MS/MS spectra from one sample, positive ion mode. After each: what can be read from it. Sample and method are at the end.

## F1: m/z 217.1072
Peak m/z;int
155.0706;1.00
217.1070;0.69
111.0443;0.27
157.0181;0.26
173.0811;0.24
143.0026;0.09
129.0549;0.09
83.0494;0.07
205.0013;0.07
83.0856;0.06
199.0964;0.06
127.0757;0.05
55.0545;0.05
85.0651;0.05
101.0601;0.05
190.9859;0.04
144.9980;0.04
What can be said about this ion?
Fragment formulas: 173.0811 C8H13O4+, 155.0706 C8H11O3+, 129.0549 C6H9O3+, 111.0443 C6H7O2+, 83.0856 C6H11+, 83.0494 C5H7O+. Ion C10H17O5+, likely [M+H]+ of C10H16O5; structure open. (p = 0.81). tR 6.5 min.
Chance of each structure: 0.21 Lactone G (AA-DEG), O=C1CCCCC(=O)OCCOCCO1 as [M+H]+ | 0.06 bis(2-hydroxyethyl) hexanedioate, O=C(CCCCC(=O)OCCO)OCCO as [M+H-H2O]+ | 0.73 something else

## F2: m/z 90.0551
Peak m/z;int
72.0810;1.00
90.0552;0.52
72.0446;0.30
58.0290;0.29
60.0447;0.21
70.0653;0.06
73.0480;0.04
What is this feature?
Mass differences fit H2O to 72.0446, CH2O to 60.0447, CH4O to 58.0290. Assigned ions: 72.0446 C3H6NO+, 58.0290 C2H4NO+. Ion C3H8NO2+, likely [M+H]+ of C3H7NO2; structure open. tR 6.5 min.

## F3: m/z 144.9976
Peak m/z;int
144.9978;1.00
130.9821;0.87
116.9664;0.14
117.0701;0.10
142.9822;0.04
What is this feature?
Likely inorganic or metal-containing ion. (p = 0.80). tR 6.6 min.

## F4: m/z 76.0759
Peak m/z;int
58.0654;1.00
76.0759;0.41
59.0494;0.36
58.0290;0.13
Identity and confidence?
Mass differences fit NH3 to 59.0494, H2O to 58.0654. Assigned ions: 59.0494 C3H7O+, 58.0654 C3H8N+. Ion C3H10NO+, likely [M+H]+ of C3H9NO; structure open. Likely class: Organonitrogen compounds. (p = 0.98). tR 6.7 min.
Chance of each structure for C3H9NO [M+H]+: 0.34 Alaninol, CC(N)CO | 0.06 3-Amino-1-propanol, NCCCO | 0.04 1-Amino-2-propanol, CC(O)CN | 0.56 something else

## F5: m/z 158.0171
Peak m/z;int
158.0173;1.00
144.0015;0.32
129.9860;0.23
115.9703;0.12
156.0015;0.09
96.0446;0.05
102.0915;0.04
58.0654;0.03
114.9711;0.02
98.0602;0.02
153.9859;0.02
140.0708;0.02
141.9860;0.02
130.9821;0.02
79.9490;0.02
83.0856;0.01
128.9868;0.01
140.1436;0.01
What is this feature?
Likely metal adduct ion. (p = 0.65). tR 6.7 min.

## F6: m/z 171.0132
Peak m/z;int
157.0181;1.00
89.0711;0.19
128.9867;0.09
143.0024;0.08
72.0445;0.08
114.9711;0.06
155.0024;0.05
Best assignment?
No annotation. tR 6.7 min.

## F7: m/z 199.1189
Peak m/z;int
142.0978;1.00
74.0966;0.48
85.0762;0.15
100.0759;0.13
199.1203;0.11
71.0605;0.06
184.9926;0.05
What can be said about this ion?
Fragments: 142.0978 C6H12N3O+, 74.0966 C4H12N+. Tentatively Mebicar, CN1C(=O)N(C)C2C1N(C)C(=O)N2C (C8H14N4O2, [M+H]+). (p = 0.69). tR 6.7 min.
Chance of each structure for C8H14N4O2 [M+H]+: 0.69 Mebicar, CN1C(=O)N(C)C2C1N(C)C(=O)N2C | 0.31 something else

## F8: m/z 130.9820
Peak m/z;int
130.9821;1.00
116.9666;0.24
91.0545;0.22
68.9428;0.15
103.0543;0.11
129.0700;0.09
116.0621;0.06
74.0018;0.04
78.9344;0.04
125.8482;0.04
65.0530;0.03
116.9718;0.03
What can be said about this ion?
No annotation. tR 6.7 min.

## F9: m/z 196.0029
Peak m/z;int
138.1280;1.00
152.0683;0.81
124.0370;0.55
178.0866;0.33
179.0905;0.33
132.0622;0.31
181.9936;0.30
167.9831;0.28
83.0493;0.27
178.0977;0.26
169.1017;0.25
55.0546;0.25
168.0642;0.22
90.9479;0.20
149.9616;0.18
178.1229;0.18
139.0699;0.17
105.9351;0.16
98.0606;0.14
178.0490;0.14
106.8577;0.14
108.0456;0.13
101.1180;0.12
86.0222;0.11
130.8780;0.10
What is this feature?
Likely inorganic or metal-containing ion. This scan alone may not settle the call. (p = 0.78). tR 6.8 min.

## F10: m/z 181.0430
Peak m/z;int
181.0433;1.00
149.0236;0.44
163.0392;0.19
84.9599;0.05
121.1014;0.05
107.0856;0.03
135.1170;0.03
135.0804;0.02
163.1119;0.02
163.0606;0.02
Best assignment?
Unassigned. tR 6.8 min.

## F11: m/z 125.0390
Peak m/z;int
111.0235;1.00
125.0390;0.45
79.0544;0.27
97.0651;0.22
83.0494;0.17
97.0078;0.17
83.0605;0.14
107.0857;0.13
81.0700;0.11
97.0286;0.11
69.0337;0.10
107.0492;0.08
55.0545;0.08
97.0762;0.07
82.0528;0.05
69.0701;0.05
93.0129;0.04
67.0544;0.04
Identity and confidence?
Mass differences fit C2H4 to 97.0078. tR 6.8 min.

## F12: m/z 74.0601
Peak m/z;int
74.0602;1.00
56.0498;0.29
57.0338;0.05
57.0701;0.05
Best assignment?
Mass differences fit NH3 to 57.0338, H2O to 56.0498. Peaks explained: 57.0338 C3H5O+, 56.0498 C3H6N+. Ion C3H8NO+, likely [M+H]+ of C3H7NO; structure open. (p = 0.92). tR 6.9 min.
Chance of each structure for C3H7NO [M+H]+: 0.51 Aminoacetone, CC(=O)CN | 0.49 something else

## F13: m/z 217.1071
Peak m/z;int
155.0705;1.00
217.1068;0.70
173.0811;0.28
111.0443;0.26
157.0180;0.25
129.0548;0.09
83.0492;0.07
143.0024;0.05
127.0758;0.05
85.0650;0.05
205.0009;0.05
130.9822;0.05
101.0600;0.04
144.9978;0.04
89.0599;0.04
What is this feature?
Ion C10H17O5+, likely [M+H]+ of C10H16O5; structure open. This scan alone may not settle the call. (p = 0.76). tR 6.9 min.
Chance of each structure: 0.17 Lactone G (AA-DEG), O=C1CCCCC(=O)OCCOCCO1 as [M+H]+ | 0.05 bis(2-hydroxyethyl) hexanedioate, O=C(CCCCC(=O)OCCO)OCCO as [M+H-H2O]+ | 0.78 something else

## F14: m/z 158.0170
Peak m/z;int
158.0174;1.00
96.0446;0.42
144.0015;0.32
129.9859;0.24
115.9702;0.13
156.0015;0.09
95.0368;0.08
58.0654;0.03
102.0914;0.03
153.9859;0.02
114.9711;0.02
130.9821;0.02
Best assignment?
Mass differences fit C2H4 to 129.9859, C3H6 to 115.9702. tR 7.0 min.

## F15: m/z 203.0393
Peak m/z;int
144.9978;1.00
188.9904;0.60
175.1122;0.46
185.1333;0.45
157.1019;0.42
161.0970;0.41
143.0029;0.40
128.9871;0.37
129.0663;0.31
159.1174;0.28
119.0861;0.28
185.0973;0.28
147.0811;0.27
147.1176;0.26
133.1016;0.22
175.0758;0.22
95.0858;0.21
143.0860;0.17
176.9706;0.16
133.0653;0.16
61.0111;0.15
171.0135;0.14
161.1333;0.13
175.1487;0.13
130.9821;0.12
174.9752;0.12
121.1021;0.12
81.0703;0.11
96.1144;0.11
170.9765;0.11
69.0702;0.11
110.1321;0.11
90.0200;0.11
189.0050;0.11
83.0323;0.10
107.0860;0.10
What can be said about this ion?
Mass differences fit CH4O to 171.0135. By mass alone: 107.0860 C8H11+, 95.0858 C7H11+, 81.0703 C6H9+, 69.0702 C5H9+. tR 7.0 min.

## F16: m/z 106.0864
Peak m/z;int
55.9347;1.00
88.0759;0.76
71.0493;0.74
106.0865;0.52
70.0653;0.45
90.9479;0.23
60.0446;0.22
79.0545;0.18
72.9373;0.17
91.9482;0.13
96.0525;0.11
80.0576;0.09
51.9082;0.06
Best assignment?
Mass differences fit H2O to 88.0759, H2O + NH3 to 71.0493, 2 H2O to 70.0653, C2H6O to 60.0446. Peaks explained: 88.0759 C4H10NO+, 71.0493 C4H7O+, 70.0653 C4H8N+, 60.0446 C2H6NO+. Ion C4H12NO2+, likely [M+H]+ of C4H11NO2; structure open. (p = 0.99). tR 7.1 min.
Chance of each structure for C4H11NO2 [M+H]+: 0.10 2-aminobutane-1,4-diol, NC(CO)CCO | 0.10 2-Amino-2-methyl-1,3-propanediol, CC(N)(CO)CO | 0.05 3-aminobutane-1,2-diol, CC(N)C(O)CO | 0.04 Threoninol, CC(O)C(N)CO | 0.04 2-aminobutane-1,1-diol, CCC(N)C(O)O | 0.67 something else

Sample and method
Mass spectrometer: Q Exactive HF
Extract: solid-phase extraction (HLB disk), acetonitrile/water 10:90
Material: river surface water
Method: LC-HRMS Q Exactive HF, positive mode
Setting: river, Luxembourg monitoring
Title: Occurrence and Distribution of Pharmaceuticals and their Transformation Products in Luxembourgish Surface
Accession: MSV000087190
